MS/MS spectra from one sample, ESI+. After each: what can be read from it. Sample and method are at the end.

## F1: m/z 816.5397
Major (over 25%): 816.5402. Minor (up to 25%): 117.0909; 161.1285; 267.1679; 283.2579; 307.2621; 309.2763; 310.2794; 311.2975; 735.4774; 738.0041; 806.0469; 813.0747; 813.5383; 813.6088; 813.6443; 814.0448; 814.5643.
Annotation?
By mass alone: 161.1285 C7H17N2O2+, 117.0909 C6H13O2+. Eluted at 572 s.

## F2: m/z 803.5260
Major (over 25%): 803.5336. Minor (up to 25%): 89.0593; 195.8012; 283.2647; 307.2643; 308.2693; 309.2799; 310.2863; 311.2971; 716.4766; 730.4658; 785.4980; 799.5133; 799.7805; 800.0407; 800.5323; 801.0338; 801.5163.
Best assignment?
By mass alone: 89.0593 C4H9O2+. Commonly read as 89.0593 (polyethylene glycol unit), though other structures fit. Eluted at 572 s.

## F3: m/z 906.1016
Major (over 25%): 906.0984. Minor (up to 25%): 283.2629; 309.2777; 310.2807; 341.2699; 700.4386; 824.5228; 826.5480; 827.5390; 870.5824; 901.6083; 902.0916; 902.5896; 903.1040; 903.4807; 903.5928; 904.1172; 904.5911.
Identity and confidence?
No confident match or formula. Eluted at 589 s.
